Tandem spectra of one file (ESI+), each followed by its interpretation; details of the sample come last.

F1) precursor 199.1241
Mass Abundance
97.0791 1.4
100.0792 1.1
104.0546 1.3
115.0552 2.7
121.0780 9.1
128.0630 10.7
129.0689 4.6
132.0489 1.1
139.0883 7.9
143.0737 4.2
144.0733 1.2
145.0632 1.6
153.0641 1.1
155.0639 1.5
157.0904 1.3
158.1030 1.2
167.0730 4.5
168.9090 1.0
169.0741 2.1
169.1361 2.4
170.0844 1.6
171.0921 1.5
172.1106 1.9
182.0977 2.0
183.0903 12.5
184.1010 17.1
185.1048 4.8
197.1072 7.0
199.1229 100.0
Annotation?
Ion formula C13H15N2+; adduct and structure open. This scan alone may not settle the call. Elutes at 427 s.

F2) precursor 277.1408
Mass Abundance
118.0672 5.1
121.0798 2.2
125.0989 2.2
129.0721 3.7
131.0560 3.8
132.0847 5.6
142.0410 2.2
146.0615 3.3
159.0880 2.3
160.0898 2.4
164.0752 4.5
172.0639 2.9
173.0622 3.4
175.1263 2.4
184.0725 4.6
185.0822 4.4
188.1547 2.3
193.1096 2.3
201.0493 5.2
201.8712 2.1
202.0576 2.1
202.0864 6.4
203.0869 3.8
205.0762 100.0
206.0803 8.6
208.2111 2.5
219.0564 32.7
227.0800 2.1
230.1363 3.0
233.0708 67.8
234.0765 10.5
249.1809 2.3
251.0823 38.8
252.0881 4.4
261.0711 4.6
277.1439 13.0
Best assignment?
Ion formula probably C14H22NaO4+. This ion alone may not settle the call. Much of the strong signal is not assigned to this ion. Elutes at 429 s.

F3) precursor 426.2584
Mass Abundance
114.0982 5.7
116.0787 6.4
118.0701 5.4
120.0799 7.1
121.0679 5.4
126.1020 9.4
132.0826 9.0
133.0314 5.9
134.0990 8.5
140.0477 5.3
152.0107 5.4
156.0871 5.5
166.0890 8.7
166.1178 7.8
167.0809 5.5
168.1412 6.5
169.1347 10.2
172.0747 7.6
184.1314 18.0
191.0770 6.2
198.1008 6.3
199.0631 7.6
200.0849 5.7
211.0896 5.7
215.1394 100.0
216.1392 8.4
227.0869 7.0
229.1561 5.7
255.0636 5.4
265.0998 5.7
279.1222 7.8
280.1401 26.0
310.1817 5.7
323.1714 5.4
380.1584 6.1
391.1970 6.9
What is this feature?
Ion formula probably C21H36N3O6+. This scan alone may not settle the call. Confidence 0.66. Elutes at 435 s.
Annotated peaks: m/z 126.1020 C6H12N3+ | m/z 167.0809 C8H11N2O2+ | m/z 169.1347 C9H17N2O+ | m/z 215.1394 C10H19N2O3+ | m/z 216.1392 C14H18NO+ | m/z 227.0869 C18H11+ loss of C3H25N3O6 | m/z 229.1561 C11H21N2O3+ loss of C10H15NO3 | m/z 255.0636 C10H11N2O6+ loss of C11H25N | m/z 310.1817 C20H24NO2+ loss of CH12N2O4

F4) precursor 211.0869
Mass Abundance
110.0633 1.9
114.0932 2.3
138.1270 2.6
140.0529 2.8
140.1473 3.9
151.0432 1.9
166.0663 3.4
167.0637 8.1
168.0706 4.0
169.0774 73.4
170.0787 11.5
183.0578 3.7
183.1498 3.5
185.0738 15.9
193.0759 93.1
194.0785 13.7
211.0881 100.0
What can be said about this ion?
Tentatively 1-acetyl beta carboline, CC(=O)c1nccc2c1[nH]c1ccccc12 (C13H10N2O, [M+H]+). This scan alone may not settle the call. Confidence 0.69. Elutes at 440 s.
Annotated peaks: m/z 169.0774 C11H9N2+ loss of C2H2O | m/z 193.0759 C13H9N2+ loss of H2O | m/z 211.0881 C13H11N2O+ precursor
Structure candidates for C13H10N2O [M+H]+, most likely first: 1-acetyl beta carboline, CC(=O)c1nccc2c1[nH]c1ccccc12: 69% | 1-(9H-pyrido[3,4-b]indol-4-yl)ethanone, CC(=O)c1cncc2[nH]c3ccccc3c12: 4% | none of these: 27%

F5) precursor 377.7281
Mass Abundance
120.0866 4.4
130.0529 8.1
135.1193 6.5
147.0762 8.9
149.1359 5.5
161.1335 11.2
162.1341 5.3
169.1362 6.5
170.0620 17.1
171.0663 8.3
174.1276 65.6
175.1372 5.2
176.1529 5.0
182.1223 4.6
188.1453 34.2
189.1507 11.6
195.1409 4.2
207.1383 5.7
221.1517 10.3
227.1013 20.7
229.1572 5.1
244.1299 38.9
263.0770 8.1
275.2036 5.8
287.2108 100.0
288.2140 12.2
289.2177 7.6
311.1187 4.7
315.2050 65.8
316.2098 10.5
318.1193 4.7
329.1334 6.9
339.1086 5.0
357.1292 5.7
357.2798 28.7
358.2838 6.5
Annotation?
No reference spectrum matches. Formula: undetermined. Small ions: 161.1335 C12H17+, 147.0762 C5H11N2O3+. Elutes at 440 s.

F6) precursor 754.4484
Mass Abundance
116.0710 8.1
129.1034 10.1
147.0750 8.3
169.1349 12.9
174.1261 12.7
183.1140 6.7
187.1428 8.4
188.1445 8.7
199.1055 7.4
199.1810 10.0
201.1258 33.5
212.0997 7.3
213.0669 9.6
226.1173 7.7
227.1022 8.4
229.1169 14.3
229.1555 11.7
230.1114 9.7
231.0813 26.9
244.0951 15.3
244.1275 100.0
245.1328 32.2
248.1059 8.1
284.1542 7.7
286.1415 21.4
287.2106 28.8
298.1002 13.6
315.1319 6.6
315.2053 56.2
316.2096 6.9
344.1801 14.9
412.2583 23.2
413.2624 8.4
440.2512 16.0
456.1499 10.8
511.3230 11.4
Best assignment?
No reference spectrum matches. Formula: undetermined. Small ions: 169.1349 C9H17N2O+, 129.1034 C6H13N2O+, 116.0710 C5H10NO2+. Elutes at 442 s.

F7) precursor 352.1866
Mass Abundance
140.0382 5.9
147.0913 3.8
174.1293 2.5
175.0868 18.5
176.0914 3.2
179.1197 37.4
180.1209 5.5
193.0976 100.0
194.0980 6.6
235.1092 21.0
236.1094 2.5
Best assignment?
Ion formula probably C17H26N3O5+. Confidence 0.79. Elutes at 443 s.
Annotated peaks: m/z 175.0868 C10H11N2O+ loss of C7H15NO4 | m/z 179.1197 C10H15N2O+ loss of C7H11NO4 | m/z 193.0976 C10H13N2O2+ loss of C7H13NO3 | m/z 235.1092 C12H15N2O3+ loss of C5H11NO2

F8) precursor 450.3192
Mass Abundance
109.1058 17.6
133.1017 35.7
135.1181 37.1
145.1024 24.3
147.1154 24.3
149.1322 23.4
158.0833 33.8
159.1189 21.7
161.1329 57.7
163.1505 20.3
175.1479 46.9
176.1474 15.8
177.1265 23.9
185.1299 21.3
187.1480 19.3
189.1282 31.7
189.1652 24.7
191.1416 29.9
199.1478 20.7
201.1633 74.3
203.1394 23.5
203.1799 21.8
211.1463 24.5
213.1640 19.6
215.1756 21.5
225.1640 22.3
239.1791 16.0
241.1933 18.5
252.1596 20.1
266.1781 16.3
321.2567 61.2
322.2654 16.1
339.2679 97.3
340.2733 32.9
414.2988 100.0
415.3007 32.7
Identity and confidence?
Tentatively Glycoursodeoxycholic acid, CC(CCC(=O)NCC(=O)O)C1CCC2C3C(O)CC4CC(O)CCC4(C)C3CCC12C (C26H43NO5, [M+H]+). Class: Steroids and steroid derivatives. Confidence 0.52. Elutes at 443 s.
Annotated peaks: m/z 133.1017 C10H13+ | m/z 135.1181 C10H15+ | m/z 145.1024 C11H13+ | m/z 149.1322 C11H17+ | m/z 161.1329 C12H17+ | m/z 175.1479 C13H19+ | m/z 187.1480 C14H19+ | m/z 189.1282 C13H17O+ | m/z 189.1652 C14H21+ | m/z 199.1478 C15H19+ | m/z 201.1633 C15H21+ | m/z 203.1799 C15H23+ | m/z 213.1640 C16H21+ | m/z 225.1640 C17H21+ | m/z 239.1791 C18H23+ | m/z 252.1596 C14H22NO3+ loss of C12H22O2 | m/z 321.2567 C24H33+ loss of C2H11NO5 | m/z 322.2654 C24H34+• | m/z 339.2679 C24H35O+ loss of C2H9NO4 | m/z 414.2988 C26H40NO3+ loss of 2 H2O
Structure candidates for C26H43NO5 [M+H]+, most likely first: Glycoursodeoxycholic acid, CC(CCC(=O)NCC(=O)O)C1CCC2C3C(O)CC4CC(O)CCC4(C)C3CCC12C: 52% | glycodeoxycholic acid, CC(CCC(=O)NCC(=O)O)C1CCC2C3CCC4CC(O)CCC4(C)C3CC(O)C12C: 3% | none of these: 45%

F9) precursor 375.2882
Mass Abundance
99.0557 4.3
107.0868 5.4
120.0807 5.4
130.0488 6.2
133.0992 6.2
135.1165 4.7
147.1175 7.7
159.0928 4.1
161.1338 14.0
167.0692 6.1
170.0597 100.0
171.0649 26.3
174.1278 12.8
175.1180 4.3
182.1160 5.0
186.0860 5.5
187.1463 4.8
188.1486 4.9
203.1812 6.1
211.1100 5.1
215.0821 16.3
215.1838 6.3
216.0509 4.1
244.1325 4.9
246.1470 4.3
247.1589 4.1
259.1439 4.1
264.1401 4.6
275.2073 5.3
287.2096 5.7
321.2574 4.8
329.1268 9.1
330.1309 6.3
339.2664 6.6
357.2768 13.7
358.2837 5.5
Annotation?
Ion formula probably C24H39O3+. Much of the strong signal is not assigned to this ion. Elutes at 444 s.

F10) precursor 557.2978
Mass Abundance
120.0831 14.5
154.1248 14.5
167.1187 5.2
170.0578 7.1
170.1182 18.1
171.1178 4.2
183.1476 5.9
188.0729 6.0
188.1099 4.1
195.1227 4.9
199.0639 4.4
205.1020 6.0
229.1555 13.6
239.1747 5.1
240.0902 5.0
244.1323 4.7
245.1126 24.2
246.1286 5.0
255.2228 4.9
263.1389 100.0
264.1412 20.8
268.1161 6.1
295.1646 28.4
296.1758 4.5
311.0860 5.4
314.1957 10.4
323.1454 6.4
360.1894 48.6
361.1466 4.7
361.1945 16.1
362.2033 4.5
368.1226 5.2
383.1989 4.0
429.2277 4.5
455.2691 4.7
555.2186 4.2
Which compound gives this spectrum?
C29H41N4O7+; most likely C29H40N4O7 as [M+H]+. No structure assigned. Confidence 0.90. Elutes at 447 s.
Annotated peaks: m/z 167.1187 C9H15N2O+ | m/z 170.1182 C9H16NO2+ | m/z 171.1178 C13H15+ | m/z 195.1227 C8H19O5+ | m/z 205.1020 C16H13+ | m/z 229.1555 C11H21N2O3+ | m/z 239.1747 C13H23N2O2+ | m/z 245.1126 C10H17N2O5+ | m/z 246.1286 C18H16N+ | m/z 263.1389 C14H19N2O3+ | m/z 268.1161 C8H18N3O7+ | m/z 295.1646 C15H23N2O4+ | m/z 296.1758 C18H22N3O+ | m/z 368.1226 C19H18N3O5+ loss of C10H23NO2 | m/z 455.2691 C25H35N4O4+ loss of C4H6O3

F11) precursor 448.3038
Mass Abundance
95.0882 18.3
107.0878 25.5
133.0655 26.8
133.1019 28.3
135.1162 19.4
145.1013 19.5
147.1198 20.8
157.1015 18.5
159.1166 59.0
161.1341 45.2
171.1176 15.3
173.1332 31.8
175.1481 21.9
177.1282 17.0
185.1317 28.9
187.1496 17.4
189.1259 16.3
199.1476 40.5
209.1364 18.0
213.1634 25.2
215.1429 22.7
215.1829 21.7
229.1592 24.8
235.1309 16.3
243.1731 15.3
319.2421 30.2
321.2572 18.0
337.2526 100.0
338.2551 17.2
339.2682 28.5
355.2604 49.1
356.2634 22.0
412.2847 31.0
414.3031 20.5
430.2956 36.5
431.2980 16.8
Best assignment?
C26H42NO5+; most likely C26H41NO5 as [M+H]+. No structure assigned. Confidence 0.81. Elutes at 448 s.
Annotated peaks: m/z 133.0655 C9H9O+ | m/z 133.1019 C10H13+ | m/z 135.1162 C10H15+ | m/z 145.1013 C11H13+ | m/z 157.1015 C12H13+ | m/z 159.1166 C12H15+ | m/z 161.1341 C12H17+ | m/z 171.1176 C13H15+ | m/z 173.1332 C13H17+ | m/z 175.1481 C13H19+ | m/z 177.1282 C12H17O+ | m/z 185.1317 C14H17+ | m/z 187.1496 C14H19+ | m/z 199.1476 C15H19+ | m/z 213.1634 C16H21+ | m/z 215.1429 C15H19O+ | m/z 229.1592 C16H21O+ | m/z 319.2421 C24H31+ loss of C2H11NO5 | m/z 321.2572 C24H33+ loss of C2H9NO5 | m/z 337.2526 C24H33O+ loss of C2H9NO4 | m/z 339.2682 C24H35O+ loss of C2H7NO4 | m/z 412.2847 C26H38NO3+ loss of 2 H2O | m/z 430.2956 C26H40NO4+ loss of H2O

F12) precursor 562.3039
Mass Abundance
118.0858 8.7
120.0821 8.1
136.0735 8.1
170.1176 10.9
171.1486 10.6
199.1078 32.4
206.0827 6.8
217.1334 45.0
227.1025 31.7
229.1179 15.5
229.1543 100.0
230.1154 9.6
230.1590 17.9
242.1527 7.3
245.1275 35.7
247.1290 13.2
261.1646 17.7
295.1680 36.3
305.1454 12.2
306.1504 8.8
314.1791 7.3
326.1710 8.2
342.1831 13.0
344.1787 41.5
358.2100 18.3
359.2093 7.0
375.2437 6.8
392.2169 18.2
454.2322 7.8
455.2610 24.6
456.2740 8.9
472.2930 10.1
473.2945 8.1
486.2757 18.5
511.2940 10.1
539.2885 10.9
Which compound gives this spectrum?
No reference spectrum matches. Formula: undetermined. Small ions: 120.0821 C8H10N+, 118.0858 C5H12NO2+. Elutes at 449 s.

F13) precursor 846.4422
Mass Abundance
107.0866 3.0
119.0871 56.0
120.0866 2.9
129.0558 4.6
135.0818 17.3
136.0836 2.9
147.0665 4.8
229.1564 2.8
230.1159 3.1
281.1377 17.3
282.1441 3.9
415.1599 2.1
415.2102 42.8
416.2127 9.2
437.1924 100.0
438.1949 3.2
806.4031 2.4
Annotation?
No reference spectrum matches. Formula: undetermined. Small ions: 135.0818 C9H11O+, 119.0871 C9H11+. Elutes at 455 s.

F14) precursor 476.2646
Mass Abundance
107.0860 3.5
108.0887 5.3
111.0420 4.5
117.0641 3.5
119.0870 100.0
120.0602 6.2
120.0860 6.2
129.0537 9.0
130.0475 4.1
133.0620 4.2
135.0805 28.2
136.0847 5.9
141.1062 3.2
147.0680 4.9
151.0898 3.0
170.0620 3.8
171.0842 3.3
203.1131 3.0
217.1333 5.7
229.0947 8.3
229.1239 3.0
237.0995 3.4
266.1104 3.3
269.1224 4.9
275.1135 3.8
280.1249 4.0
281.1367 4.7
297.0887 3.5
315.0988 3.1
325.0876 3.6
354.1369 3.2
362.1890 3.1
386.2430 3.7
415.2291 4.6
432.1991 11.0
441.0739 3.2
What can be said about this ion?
Ion formula probably C26H38NO7+. This scan alone may not settle the call. Confidence 0.84. Elutes at 455 s.
Annotated peaks: m/z 119.0870 C9H11+ | m/z 135.0805 C9H11O+

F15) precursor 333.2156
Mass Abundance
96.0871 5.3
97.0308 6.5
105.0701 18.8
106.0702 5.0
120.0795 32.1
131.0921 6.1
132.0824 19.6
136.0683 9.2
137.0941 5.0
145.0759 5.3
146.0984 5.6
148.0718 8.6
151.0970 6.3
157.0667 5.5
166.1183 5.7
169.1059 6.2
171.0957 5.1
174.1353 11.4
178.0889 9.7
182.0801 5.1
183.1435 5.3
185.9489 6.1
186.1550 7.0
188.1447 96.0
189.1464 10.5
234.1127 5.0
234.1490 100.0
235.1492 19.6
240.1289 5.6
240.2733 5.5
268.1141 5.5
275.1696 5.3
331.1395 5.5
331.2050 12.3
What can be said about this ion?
C19H29N2O3+; most likely C19H28N2O3 as [M+H]+. No structure assigned. This scan alone may not settle the call. Confidence 0.74. Elutes at 457 s.
Annotated peaks: m/z 105.0701 C8H9+ | m/z 145.0759 C9H9N2+ loss of C10H20O3 | m/z 188.1447 C13H18N+ loss of C6H11NO3 | m/z 234.1127 C13H16NO3+ loss of C6H13N | m/z 234.1490 C14H20NO2+ loss of C5H9NO | m/z 235.1492 C18H19+ loss of CH10N2O3
Structure candidates for C19H28N2O3 [M+H]+, most likely first: CC(C)CC(NC(Cc1ccccc1)C(=O)O)C(=O)N1CCCC1 (in silico): 11% | none of these: 89%

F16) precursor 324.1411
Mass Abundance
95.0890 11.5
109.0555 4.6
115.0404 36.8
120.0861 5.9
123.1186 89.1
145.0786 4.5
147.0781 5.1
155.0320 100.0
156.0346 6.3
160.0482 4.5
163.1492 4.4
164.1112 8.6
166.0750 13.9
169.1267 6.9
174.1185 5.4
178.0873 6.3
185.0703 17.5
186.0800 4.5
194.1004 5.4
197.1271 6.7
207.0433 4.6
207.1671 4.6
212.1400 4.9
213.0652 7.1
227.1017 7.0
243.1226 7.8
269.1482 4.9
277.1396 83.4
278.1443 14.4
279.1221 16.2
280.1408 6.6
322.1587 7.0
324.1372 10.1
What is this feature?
Ion formula C14H23NNaO6+; adduct and structure open. This scan alone may not settle the call. Elutes at 459 s.

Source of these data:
Organism or sample type: Cutibacterium acnes
MS platform: maXis
Treatment: monoculture
Strain: KPA171202
Material: culture supernatant XAD16 extract
Method: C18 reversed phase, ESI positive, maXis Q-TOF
Setting: anaerobic culture
Medium: BHI liquid medium
Study: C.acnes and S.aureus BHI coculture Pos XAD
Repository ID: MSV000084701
